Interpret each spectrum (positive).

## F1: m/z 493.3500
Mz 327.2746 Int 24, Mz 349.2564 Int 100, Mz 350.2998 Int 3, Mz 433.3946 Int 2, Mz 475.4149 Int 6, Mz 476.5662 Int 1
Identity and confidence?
Ion formula C27H50NaO6+; adduct and structure open. This scan alone may not settle the call. tR 2504 s.

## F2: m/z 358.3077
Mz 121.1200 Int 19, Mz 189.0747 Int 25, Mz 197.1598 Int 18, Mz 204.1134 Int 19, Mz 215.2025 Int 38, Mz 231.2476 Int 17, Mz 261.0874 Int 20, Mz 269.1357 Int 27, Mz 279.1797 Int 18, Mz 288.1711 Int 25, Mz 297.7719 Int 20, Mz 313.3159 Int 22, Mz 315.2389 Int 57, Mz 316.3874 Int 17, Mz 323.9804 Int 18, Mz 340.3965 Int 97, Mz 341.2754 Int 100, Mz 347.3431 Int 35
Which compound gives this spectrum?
Ion formula C22H41NNaO+; adduct and structure open. This ion alone may not settle the call. Some main peaks are unassigned, so the spectrum may be mixed. tR 1990 s.

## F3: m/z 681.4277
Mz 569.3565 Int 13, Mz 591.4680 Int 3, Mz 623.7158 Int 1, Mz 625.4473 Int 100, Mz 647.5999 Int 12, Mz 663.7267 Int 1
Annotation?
Candidate ion formulas, none certain: C41H62O6P+ (score 0.12, explains 65%). tR 2810 s.

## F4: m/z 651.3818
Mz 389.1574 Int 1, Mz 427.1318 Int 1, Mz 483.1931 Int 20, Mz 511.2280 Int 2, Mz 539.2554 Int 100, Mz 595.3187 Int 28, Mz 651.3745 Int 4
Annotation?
Neutral losses: C4H8 to 595.3187. Candidate ion formulas, none certain: C46H51O3+ (score 0.10, explains 95%). tR 2328 s.

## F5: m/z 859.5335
Mz 269.2650 Int 4, Mz 282.9574 Int 13, Mz 284.0544 Int 4, Mz 285.0882 Int 4, Mz 313.3537 Int 11, Mz 343.4049 Int 2, Mz 361.3009 Int 2, Mz 503.2550 Int 2, Mz 535.6739 Int 2, Mz 537.5015 Int 2, Mz 555.0081 Int 2, Mz 577.6324 Int 8, Mz 598.6841 Int 6, Mz 599.5769 Int 100 = C41H75O2+, Mz 674.7778 Int 5, Mz 774.5308 Int 2, Mz 800.6943 Int 3, Mz 841.7604 Int 7
What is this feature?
Tentatively the lipid PI 36:4 (C45H79O13P, [M+H]+). This scan alone may not settle the call. (p = 0.69). tR 2544 s.

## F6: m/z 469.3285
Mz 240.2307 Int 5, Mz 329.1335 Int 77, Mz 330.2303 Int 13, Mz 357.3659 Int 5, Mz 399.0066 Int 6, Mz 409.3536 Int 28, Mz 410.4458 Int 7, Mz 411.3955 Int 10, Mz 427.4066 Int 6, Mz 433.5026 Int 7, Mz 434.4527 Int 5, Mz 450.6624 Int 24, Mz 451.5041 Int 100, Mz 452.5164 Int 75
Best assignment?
Ion formula probably C28H46NaO4+. This ion alone may not settle the call. tR 2970 s.

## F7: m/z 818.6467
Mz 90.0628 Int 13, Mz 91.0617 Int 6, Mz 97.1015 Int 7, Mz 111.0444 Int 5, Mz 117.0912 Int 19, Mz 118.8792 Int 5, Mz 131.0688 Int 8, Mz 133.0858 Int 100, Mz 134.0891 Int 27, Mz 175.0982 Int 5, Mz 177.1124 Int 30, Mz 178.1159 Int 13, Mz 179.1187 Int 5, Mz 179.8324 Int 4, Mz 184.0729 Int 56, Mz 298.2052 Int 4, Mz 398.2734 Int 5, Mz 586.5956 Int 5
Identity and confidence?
Small ions: 133.0858 C6H13O3+, 117.0912 C6H13O2+, 97.1015 C7H13+. tR 1855 s.

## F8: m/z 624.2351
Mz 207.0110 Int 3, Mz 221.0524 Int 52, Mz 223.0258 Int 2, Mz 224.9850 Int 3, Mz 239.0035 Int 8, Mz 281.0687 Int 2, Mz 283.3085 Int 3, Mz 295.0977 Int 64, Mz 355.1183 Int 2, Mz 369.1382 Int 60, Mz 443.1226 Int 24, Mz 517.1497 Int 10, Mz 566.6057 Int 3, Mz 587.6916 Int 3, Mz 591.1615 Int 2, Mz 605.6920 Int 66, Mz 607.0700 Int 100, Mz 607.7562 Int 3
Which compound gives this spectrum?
Reads as siloxane background ion. This scan alone may not settle the call. (p = 0.93). tR 3768 s.

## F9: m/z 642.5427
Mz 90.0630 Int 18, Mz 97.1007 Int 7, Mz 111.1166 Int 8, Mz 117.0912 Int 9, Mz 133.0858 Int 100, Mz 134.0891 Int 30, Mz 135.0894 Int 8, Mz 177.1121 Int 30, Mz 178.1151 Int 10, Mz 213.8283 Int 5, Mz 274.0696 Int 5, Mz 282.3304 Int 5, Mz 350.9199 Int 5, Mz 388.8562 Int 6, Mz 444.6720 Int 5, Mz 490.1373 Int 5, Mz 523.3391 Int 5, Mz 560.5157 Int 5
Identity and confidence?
Small ions: 133.0858 C6H13O3+, 117.0912 C6H13O2+, 111.1166 C8H15+, 97.1007 C7H13+. tR 2007 s.

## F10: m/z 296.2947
Mz 95.0853 Int 3 = C7H11+, Mz 97.1009 Int 5 = C7H13+, Mz 109.1010 Int 3 = C8H13+, Mz 111.1169 Int 4 = C8H15+, Mz 114.0912 Int 5 = C6H12NO+, Mz 121.1012 Int 3 = C9H13+, Mz 123.1168 Int 3 = C9H15+, Mz 128.1069 Int 4 = C7H14NO+, Mz 135.1170 Int 4 = C10H15+, Mz 142.1227 Int 3 = C8H16NO+, Mz 149.1323 Int 4 = C11H17+, Mz 163.1480 Int 3, Mz 170.1540 Int 3 = C10H20NO+, Mz 198.1854 Int 3 = C12H24NO+ loss of C7H14, Mz 212.2015 Int 3 = C13H26NO+ loss of C6H12, Mz 261.2577 Int 20 = C19H33+ loss of H2O + NH3, Mz 279.2682 Int 22 = C19H35O+ loss of NH3, Mz 296.2948 Int 100 = C19H38NO+ precursor
Best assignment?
Likely formula C19H37NO ([M+H]+, ion C19H38NO+). (p = 0.88). tR 2250 s.

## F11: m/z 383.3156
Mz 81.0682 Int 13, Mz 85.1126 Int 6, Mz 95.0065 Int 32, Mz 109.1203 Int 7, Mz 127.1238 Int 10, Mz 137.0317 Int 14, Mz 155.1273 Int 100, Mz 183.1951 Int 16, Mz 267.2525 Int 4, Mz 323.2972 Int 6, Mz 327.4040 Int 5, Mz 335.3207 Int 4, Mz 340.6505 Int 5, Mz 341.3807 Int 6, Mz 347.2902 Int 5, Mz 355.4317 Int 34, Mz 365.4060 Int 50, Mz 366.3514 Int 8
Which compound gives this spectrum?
Ion formula C23H43O4+; adduct and structure open. This scan alone may not settle the call. Some main peaks are unassigned, so the spectrum may be mixed. tR 1805 s.

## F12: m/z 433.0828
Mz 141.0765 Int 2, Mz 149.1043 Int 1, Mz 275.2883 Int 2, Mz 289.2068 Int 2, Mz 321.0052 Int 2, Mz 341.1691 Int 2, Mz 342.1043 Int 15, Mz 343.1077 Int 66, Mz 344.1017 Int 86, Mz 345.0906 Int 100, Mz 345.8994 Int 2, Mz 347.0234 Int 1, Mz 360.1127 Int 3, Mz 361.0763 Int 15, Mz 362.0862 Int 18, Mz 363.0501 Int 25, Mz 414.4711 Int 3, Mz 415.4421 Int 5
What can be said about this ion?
Candidate ion formulas, none certain: C21H18N2NaO5S+ (score 0.70, explains 74%). Under C21H18N2NaO5S+: peaks explained: 362.0862 C21H16NO3S+, 343.1077 C21H15N2O3+. tR 3004 s.

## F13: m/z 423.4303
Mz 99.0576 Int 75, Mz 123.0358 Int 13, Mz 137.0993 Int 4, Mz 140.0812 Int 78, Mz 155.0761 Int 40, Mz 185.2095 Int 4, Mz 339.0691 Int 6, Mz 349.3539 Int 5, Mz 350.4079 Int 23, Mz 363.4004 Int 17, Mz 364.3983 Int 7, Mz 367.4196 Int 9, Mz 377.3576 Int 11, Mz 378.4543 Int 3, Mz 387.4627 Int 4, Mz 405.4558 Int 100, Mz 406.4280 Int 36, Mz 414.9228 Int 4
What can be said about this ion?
Ion formula probably C27H55N2O+. This scan alone may not settle the call. Some main peaks are unassigned, so the spectrum may be mixed. tR 2099 s.

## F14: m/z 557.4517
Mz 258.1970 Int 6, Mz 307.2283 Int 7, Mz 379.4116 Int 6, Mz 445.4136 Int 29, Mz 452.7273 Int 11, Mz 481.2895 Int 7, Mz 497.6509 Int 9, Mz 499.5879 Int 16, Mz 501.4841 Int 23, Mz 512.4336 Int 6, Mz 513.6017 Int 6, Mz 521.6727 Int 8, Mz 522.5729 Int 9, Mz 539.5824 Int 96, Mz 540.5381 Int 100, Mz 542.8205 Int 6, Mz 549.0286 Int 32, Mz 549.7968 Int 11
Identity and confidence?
Ion formula C31H61N2O6+; adduct and structure open. This ion alone may not settle the call. Some main peaks are unassigned, so the spectrum may be mixed. tR 2951 s.

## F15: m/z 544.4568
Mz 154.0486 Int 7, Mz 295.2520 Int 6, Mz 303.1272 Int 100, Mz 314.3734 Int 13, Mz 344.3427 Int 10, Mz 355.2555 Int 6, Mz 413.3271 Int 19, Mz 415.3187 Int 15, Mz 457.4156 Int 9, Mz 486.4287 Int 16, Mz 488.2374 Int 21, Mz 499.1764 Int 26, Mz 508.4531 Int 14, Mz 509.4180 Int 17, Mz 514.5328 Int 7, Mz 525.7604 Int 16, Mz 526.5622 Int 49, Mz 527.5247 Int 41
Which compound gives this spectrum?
Ion formula probably C31H62NO6+. Some main peaks are unassigned, so the spectrum may be mixed. tR 2960 s.

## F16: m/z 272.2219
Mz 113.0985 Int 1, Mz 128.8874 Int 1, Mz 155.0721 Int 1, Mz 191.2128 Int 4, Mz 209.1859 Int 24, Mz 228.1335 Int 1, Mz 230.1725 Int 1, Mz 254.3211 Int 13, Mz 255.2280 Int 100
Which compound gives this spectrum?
Ion formula probably C15H30NO3+. Some main peaks are unassigned, so the spectrum may be mixed. tR 2046 s.

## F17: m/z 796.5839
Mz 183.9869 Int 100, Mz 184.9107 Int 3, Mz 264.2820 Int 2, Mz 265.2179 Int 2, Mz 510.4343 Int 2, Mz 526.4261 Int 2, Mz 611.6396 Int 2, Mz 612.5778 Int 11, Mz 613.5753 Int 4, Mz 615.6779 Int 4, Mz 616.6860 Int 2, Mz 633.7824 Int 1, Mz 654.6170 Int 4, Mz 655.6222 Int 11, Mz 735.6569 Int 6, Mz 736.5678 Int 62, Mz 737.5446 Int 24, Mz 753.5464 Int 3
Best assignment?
Ion formula probably C45H83NO8P+. This scan alone may not settle the call. tR 3376 s.

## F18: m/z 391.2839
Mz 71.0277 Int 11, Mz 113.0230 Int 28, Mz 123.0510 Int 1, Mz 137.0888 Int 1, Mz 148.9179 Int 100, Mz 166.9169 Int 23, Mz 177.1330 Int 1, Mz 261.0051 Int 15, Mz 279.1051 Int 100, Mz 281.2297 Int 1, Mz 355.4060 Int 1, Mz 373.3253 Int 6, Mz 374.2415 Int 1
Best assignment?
Ion formula probably C24H39O4+. Some main peaks are unassigned, so the spectrum may be mixed. tR 2244 s.

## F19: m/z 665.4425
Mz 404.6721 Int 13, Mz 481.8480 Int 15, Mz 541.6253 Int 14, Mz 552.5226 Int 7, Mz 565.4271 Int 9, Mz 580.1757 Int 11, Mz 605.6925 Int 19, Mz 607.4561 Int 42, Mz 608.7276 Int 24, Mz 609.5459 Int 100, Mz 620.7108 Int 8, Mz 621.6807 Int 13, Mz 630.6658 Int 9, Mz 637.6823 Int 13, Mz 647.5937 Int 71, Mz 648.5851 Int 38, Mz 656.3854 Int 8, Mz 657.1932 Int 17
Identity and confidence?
Ion formula probably C39H58FN4O4+. This scan alone may not settle the call. Some main peaks are unassigned, so the spectrum may be mixed. tR 2709 s.

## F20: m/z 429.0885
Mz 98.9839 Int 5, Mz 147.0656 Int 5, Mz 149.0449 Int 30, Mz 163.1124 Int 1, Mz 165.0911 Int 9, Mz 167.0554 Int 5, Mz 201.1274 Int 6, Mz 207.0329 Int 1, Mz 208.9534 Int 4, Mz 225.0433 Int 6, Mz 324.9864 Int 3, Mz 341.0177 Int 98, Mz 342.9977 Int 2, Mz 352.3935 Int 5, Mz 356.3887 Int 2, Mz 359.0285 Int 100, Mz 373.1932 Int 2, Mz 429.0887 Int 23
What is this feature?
Reads as siloxane background ion. (p = 0.95). tR 2855 s.

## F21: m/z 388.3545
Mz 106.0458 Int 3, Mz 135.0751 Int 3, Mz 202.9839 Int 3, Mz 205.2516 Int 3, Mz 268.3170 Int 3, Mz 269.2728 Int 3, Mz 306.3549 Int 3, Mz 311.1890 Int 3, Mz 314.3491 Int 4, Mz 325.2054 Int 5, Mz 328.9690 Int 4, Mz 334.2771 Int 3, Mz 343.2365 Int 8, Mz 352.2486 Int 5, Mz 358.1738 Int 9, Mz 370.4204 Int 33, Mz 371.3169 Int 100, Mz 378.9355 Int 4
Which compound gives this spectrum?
Ion formula C24H47NNaO+; adduct and structure open. This ion alone may not settle the call. tR 2788 s.

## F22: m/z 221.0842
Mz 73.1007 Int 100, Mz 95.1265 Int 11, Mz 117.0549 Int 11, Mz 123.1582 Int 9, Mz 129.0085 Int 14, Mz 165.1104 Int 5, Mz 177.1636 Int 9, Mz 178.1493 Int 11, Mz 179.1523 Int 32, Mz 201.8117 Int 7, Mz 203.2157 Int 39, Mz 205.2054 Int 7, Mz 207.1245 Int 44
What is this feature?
Small ions: 117.0549 C5H9O3+, 73.1007 C5H13+. tR 3701 s.

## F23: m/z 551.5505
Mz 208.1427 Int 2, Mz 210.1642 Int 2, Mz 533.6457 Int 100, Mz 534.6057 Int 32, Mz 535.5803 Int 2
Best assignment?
Reads as inorganic or metal-containing ion. (p = 0.65). tR 3018 s.

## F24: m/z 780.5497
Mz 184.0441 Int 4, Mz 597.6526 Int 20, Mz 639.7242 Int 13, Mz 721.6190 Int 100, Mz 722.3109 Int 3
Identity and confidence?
Ion formula C42H80NNaO8P+; adduct and structure open. This scan alone may not settle the call. Some main peaks are unassigned, so the spectrum may be mixed. tR 3308 s.

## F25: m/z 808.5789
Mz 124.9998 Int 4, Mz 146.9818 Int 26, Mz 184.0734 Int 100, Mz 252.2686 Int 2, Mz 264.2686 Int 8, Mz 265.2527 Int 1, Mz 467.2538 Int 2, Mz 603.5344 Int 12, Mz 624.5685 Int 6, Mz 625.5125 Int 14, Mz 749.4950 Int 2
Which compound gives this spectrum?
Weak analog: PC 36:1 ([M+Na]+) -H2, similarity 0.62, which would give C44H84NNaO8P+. tR 3620 s.

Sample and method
Source: Homo sapiens
Mass spectrometer: LTQ Orbitrap Velos
Study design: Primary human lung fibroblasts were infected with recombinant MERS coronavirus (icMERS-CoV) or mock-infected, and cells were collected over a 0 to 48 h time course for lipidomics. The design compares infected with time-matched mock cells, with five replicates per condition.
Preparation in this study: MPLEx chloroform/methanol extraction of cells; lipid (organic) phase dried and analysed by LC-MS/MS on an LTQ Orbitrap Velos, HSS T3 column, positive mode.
Sample metadata: material: primary lung fibroblasts; treatment: mock infection (no virus); method: lipidomics LC-MS/MS, positive mode, HSS T3, LTQ Orbitrap Velos; time: 12 h
Data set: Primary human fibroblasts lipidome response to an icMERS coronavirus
